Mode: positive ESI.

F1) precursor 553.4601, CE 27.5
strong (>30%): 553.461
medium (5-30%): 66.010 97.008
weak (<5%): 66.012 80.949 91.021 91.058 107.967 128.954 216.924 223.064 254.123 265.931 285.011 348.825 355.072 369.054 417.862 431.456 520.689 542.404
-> Composition C35H62NaO3+; not identified further. This ion alone may not settle the call. RT = 30.4 min

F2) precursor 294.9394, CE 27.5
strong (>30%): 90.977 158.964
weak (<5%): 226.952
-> Reads as inorganic or metal-containing ion. RT = 30.4 min

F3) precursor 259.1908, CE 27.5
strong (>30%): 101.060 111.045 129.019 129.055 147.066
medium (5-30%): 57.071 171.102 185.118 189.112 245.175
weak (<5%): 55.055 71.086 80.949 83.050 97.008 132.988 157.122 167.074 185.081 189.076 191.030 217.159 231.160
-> Likely formula C14H26O4 ([M+H]+, ion C14H27O4+). RT = 30.4 min.
Assigned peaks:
- m/z 245.175 C13H25O4+ (CH2 lost)
- m/z 231.160 C12H23O4+ (C2H4 lost)
- m/z 189.112 C9H17O4+ (C5H10 lost)
- m/z 185.118 C10H17O3+ (C4H10O lost)
- m/z 171.102 C9H15O3+ (C5H12O lost)
- m/z 147.066 C6H11O4+ (C8H16 lost)
- m/z 129.055 C6H9O3+ (C8H18O lost)
- m/z 111.045 C6H7O2+ (C8H20O2 lost)
- m/z 101.060 C5H9O2+ (C9H18O2 lost)
- m/z 57.071 C4H9+
Structure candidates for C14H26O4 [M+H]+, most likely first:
- Diisobutyl adipate, CC(C)COC(=O)CCCCC(=O)OCC(C)C (30%)
- dibutyladipate, CCCCOC(=O)CCCCC(=O)OCCCC (21%)
- something else (49%)

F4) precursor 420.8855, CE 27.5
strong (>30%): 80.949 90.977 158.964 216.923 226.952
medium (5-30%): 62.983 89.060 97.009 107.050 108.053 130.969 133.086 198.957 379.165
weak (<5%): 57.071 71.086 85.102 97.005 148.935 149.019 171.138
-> Reads as inorganic or metal-containing ion. RT = 30.4 min

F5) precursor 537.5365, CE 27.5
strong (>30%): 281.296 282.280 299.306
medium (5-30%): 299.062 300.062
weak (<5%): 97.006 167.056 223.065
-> Likely N-[2-(hexadecanoylamino)ethyl]hexadecanamide, CCCCCCCCCCCCCCCC(=O)NCCNC(=O)CCCCCCCCCCCCCCC or a close isomer (C34H68N2O2, [M+H]+). RT = 30.4 min.
Assigned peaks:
- m/z 299.306 C18H39N2O+
- m/z 282.280 C18H36NO+
- m/z 281.296 C18H37N2+
Structure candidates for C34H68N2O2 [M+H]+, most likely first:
- N-[2-(hexadecanoylamino)ethyl]hexadecanamide, CCCCCCCCCCCCCCCC(=O)NCCNC(=O)CCCCCCCCCCCCCCC (73%)
- 2-hexyl-N-[2-(2-hexyldecanoylamino)ethyl]decanamide, CCCCCCCCC(CCCCCC)C(=O)NCCNC(=O)C(CCCCCC)CCCCCCCC (4%)
- something else (23%)

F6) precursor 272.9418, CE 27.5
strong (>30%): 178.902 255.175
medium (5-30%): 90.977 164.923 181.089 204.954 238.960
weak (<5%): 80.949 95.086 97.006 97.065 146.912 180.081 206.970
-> Reads as inorganic or metal-containing ion. The spectrum may be mixed. RT = 30.4 min

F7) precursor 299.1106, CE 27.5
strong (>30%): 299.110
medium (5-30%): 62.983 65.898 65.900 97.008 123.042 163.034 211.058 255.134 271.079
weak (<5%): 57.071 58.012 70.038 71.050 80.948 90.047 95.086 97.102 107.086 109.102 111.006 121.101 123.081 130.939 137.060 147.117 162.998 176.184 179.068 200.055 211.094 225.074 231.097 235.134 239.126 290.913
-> Likely formula C12H20O7 ([M+Na]+, ion C12H20NaO7+). The spectrum may be mixed. RT = 30.4 min

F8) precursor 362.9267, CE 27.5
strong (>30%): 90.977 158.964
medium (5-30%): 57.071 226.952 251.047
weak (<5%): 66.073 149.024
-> Likely salt cluster ion: C5H5O10Na6+. RT = 30.4 min

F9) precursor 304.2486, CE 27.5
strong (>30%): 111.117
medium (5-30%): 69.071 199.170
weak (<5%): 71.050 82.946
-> [M+NH4]+ of C16H30O4, probably 2,2,4-Trimethyl-1,3-pentadienol diisobutyrate, CC(C)C(=O)OCC(C)(C)C(OC(=O)C(C)C)C(C)C. Class: Carboxylic acids and derivatives. RT = 30.4 min.
Assigned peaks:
- m/z 199.170 C12H23O2+ (C4H11NO2 lost)
- m/z 111.117 C8H15+ (C8H19NO4 lost)
- m/z 69.071 C5H9+
Structure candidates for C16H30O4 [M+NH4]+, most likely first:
- 2,2,4-Trimethyl-1,3-pentadienol diisobutyrate, CC(C)C(=O)OCC(C)(C)C(OC(=O)C(C)C)C(C)C (88%)
- (3-butanoyloxy-2,2,4-trimethylpentyl) butanoate, CCCC(=O)OCC(C)(C)C(OC(=O)CCC)C(C)C (4%)
- something else (8%)

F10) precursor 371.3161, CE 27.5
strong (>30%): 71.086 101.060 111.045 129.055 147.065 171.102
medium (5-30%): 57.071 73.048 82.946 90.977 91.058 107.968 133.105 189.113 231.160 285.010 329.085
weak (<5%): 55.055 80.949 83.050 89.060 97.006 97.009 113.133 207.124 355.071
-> [M+H]+ of C22H42O4; best candidate, uncertain: Di(2-ethylhexyl) adipate, CCCCC(CC)COC(=O)CCCCC(=O)OCC(CC)CCCC. RT = 30.4 min.
Assigned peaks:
- m/z 231.160 C12H23O4+ (C10H20 lost)
- m/z 189.113 C9H17O4+ (C13H26 lost)
- m/z 171.102 C9H15O3+
- m/z 147.065 C6H11O4+
- m/z 129.055 C6H9O3+
- m/z 111.045 C6H7O2+
- m/z 101.060 C5H9O2+
- m/z 71.086 C5H11+
- m/z 57.071 C4H9+
- m/z 55.055 C4H7+
Structure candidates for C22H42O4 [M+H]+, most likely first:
- Di(2-ethylhexyl) adipate, CCCCC(CC)COC(=O)CCCCC(=O)OCC(CC)CCCC (67%)
- Dioctyl adipate, CCCCCCCCOC(=O)CCCCC(=O)OCCCCCCCC (8%)
- something else (25%)

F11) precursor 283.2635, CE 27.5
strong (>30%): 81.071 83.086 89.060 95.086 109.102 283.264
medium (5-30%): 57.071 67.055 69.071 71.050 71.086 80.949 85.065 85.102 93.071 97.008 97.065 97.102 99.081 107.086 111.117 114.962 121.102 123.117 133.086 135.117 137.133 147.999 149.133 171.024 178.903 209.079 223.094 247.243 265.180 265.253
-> Likely formula C18H34O2 ([M+H]+, ion C18H35O2+). The spectrum may be mixed. RT = 30.4 min.
Assigned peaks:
- m/z 283.264 C18H35O2+ (precursor)
- m/z 265.253 C18H33O+ (H2O lost)
- m/z 247.243 C18H31+ (2 H2O lost)
- m/z 149.133 C11H17+ (C7H18O2 lost)
- m/z 137.133 C10H17+ (C8H18O2 lost)
- m/z 135.117 C10H15+ (C8H20O2 lost)
- m/z 123.117 C9H15+ (C9H20O2 lost)
- m/z 121.102 C9H13+ (C9H22O2 lost)
- m/z 111.117 C8H15+ (C10H20O2 lost)
- m/z 109.102 C8H13+ (C10H22O2 lost)
- m/z 107.086 C8H11+ (C10H24O2 lost)
- m/z 99.081 C6H11O+ (C12H24O lost)
- m/z 97.102 C7H13+ (C11H22O2 lost)
- m/z 97.065 C6H9O+ (C12H26O lost)
- m/z 95.086 C7H11+ (C11H24O2 lost)
- m/z 93.071 C7H9+ (C11H26O2 lost)
- m/z 85.102 C6H13+ (C12H22O2 lost)
- m/z 85.065 C5H9O+ (C13H26O lost)
- m/z 83.086 C6H11+
- m/z 81.071 C6H9+
- m/z 71.086 C5H11+
- m/z 71.050 C4H7O+
- m/z 69.071 C5H9+
- m/z 67.055 C5H7+
- m/z 57.071 C4H9+

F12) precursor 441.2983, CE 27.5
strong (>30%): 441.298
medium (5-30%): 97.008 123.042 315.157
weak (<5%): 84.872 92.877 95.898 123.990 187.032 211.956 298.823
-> Ion formula probably C26H42NaO4+. This scan alone may not settle the call. RT = 30.4 min

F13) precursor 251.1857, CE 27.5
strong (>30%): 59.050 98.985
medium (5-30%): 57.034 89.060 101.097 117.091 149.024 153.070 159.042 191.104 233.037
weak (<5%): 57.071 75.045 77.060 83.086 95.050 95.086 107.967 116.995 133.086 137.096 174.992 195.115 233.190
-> Likely formula C12H26O5 ([M+H]+, ion C12H27O5+). The spectrum may be mixed. RT = 30.4 min

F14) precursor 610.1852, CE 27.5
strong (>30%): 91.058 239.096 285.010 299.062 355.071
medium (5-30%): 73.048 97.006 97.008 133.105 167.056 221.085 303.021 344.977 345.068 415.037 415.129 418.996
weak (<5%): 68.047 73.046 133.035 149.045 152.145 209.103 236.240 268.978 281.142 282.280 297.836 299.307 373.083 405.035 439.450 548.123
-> Reads as siloxane background ion. RT = 30.4 min

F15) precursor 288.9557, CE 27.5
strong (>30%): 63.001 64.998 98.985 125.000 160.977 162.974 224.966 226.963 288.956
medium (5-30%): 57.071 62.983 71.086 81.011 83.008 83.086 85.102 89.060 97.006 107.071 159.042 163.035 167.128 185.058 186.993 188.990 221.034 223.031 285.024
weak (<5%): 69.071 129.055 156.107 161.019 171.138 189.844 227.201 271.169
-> Small ions: 83.086 C6H11+. The spectrum may be mixed. RT = 30.4 min

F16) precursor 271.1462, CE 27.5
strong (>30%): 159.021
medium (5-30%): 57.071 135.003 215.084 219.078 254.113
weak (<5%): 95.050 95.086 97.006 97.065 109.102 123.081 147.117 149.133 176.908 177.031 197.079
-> Likely formula C14H23O3P ([M+H]+, ion C14H24O3P+). Class: Benzene and substituted derivatives. This scan alone may not settle the call. The spectrum may be mixed. RT = 30.5 min.
Assigned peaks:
- m/z 215.084 C10H16O3P+ (C4H8 lost)
- m/z 159.021 C6H8O3P+ (C8H16 lost)
- m/z 95.086 C7H11+ (C7H13O3P lost)
- m/z 57.071 C4H9+
Structure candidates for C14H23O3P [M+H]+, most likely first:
- (2,4-ditert-butylphenyl) dihydrogen phosphite, CC(C)(C)c1ccc(OP(O)O)c(C(C)(C)C)c1 (29%)
- something else (71%)

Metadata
Instrument: Thermo Q Exactive Orbitrap
Study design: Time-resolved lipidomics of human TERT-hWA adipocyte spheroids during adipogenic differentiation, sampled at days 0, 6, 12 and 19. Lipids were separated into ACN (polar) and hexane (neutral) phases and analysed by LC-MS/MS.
Run details: method: ACN phase; reversed phase C18; positive mode; run type: blank
Dataset: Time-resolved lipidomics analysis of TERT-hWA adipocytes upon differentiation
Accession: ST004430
